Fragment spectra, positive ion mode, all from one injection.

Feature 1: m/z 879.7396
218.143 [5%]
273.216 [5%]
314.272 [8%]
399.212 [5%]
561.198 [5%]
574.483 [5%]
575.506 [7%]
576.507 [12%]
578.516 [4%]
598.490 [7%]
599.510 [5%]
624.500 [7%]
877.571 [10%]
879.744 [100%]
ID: Best ion formula, uncertain: C55H100NaO6+. Eluted at 9.9 min.

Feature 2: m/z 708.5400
180.087 [10%] C6H14NO5+
190.070 [3%] C7H12NO5+
222.098 [12%]
311.288 [2%]
484.334 [5%]
511.457 [3%]
654.520 [3%]
672.517 [16%] C41H70NO6+ (2 H2O lost)
673.520 [6%]
690.527 [35%] C41H72NO7+ (H2O lost)
691.534 [18%]
692.529 [4%]
706.531 [11%]
708.540 [100%] precursor
ID: Likely Bacteriohopanetetrol carbapseudopentose ether, CC(CCC(O)C(O)C(O)COC1C(N)C(O)C(O)C1(O)CO)C1CCC2(C)C1CCC1(C)C2CCC2C3(C)CCCC(C)(C)C3CCC21C or a close isomer (C41H73NO8, [M+H]+). Eluted at 8.2 min.
Ranked candidates for C41H73NO8 [M+H]+: Bacteriohopanetetrol carbapseudopentose ether, CC(CCC(O)C(O)C(O)COC1C(N)C(O)C(O)C1(O)CO)C1CCC2(C)C1CCC1(C)C2CCC2C3(C)CCCC(C)(C)C3CCC21C: 43% | Bacteriohopanetetrol glucosamine, CC(CCC(O)C(O)C(O)COC1OC(CO)C(O)C(O)C1N)C1CCC2(C)C1CCC1(C)C2CCC2C3(C)CCCC(C)(C)C3CCC21C: 12% | none of these: 45%

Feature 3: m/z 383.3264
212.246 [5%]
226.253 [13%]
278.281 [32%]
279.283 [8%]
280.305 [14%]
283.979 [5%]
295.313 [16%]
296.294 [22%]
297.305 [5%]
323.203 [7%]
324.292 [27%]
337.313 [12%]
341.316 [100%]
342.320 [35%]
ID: Best ion formula, uncertain: C22H43N2O3+. This scan alone may not settle the call. Eluted at 6.3 min.

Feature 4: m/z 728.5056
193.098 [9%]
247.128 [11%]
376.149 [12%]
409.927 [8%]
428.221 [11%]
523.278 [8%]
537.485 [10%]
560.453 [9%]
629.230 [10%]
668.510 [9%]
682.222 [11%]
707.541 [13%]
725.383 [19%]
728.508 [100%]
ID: Best ion formula, uncertain: C41H71NNaO8+. This ion alone may not settle the call. Eluted at 7.9 min.

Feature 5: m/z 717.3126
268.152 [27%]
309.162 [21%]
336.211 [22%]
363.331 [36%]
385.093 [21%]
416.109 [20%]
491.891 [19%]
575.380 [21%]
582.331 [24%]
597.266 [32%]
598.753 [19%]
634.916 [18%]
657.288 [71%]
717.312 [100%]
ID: Best ion formula, uncertain: C35H50NaO14+. This scan alone may not settle the call. Eluted at 6.7 min.

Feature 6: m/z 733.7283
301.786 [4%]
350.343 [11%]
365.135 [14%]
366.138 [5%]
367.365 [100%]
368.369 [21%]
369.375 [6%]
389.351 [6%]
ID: Best ion formula, uncertain: C46H93N4O2+. This ion alone may not settle the call. Eluted at 6.8 min.

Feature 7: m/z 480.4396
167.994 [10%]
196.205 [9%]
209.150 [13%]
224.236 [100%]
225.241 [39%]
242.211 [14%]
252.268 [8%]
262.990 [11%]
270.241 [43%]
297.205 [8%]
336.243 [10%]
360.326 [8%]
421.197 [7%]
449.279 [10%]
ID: Best ion formula, uncertain: C30H58NO3+. This scan alone may not settle the call. Eluted at 9.9 min.

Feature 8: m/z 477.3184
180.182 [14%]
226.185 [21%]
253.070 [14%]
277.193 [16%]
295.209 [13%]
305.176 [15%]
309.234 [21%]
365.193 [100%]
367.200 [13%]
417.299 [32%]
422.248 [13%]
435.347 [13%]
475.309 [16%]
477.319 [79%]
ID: Best ion formula, uncertain: C26H46NaO6+. Eluted at 9.2 min.

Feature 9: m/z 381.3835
191.145 [12%]
192.147 [5%]
228.072 [6%]
238.218 [5%]
261.262 [6%]
266.245 [7%]
279.265 [8%]
280.271 [6%]
294.275 [5%]
322.311 [7%] C21H40NO+ (C3H9N lost)
339.224 [7%]
364.355 [100%] C24H46NO+ (NH3 lost)
365.361 [30%]
381.382 [84%] precursor
ID: Likely formula C24H48N2O ([M+H]+, ion C24H49N2O+). This scan alone may not settle the call. Eluted at 7.1 min.

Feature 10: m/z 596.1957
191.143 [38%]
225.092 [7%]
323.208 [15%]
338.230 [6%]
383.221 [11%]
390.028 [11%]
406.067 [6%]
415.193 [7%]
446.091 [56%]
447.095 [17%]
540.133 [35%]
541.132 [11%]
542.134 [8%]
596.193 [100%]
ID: Neutral losses: C4H8 to 540.133. Eluted at 8.8 min.

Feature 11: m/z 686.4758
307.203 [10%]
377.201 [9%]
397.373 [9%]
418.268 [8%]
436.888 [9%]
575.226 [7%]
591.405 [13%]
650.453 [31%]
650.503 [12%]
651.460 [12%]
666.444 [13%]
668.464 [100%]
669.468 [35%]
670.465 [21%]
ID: Neutral losses: H2O to 668.464, 2 H2O to 650.453. Candidate ion formulas, none certain: C35H70NNaO8P+, score 0.38. Eluted at 7.8 min.

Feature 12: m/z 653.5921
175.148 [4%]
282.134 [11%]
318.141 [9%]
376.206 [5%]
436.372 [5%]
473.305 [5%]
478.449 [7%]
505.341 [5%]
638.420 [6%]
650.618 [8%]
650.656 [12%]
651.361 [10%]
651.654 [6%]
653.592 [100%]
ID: Best ion formula, uncertain: C41H78N2NaO2+. This ion alone may not settle the call. Eluted at 11.4 min.

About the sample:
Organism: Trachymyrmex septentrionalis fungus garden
Mass spectrometer: maXis
Study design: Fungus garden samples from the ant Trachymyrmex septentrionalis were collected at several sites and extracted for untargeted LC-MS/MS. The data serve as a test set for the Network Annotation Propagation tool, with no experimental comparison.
Extract: dichloromethane/methanol
Material: fungus garden
Method: C18 reversed phase, ESI, maXis Q-TOF
Data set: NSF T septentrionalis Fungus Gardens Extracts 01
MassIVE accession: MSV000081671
